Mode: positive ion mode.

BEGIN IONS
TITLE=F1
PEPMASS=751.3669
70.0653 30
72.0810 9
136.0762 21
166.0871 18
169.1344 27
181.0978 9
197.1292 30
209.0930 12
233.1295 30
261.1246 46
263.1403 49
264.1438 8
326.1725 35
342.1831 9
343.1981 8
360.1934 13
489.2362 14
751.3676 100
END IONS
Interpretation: Ion formula C38H51N6O10+; adduct and structure open. Confidence 0.96. RT 5.0 min.
Assigned peaks: 751.3676: C38H51N6O10+ precursor | 343.1981: C15H27N4O5+ | 197.1292: C10H17N2O2+ | 181.0978: C9H13N2O2+ | 169.1344: C9H17N2O+ | 166.0871: C9H12NO2+ | 136.0762: C8H10NO+ | 72.0810: C4H10N+ | 70.0653: C4H8N+

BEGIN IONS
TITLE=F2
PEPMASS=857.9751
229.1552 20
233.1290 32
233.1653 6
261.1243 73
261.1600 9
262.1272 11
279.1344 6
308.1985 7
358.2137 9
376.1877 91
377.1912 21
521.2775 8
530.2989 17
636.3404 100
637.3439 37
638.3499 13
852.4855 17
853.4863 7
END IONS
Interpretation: Unknown. RT 5.0 min.

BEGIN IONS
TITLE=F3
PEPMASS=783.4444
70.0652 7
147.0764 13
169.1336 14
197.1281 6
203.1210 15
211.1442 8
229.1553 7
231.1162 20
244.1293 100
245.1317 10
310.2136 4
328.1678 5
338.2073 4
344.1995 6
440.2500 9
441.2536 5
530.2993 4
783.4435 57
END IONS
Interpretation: Likely formula C36H62N8O9S ([M+H]+, ion C36H63N8O9S+). Confidence 0.72. RT 5.1 min.
Assigned peaks: 783.4435: C36H63N8O9S+ precursor | 440.2500: C20H34N5O6+ | 328.1678: C15H26N3O3S+ | 229.1553: C11H21N2O3+ | 203.1210: C9H19N2OS+ | 169.1336: C9H17N2O+ | 147.0764: C5H11N2O3+ | 70.0652: C4H8N+

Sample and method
Mass spectrometer: impact
Run type: blank
Dataset: Burkholderia trimethoprim LB
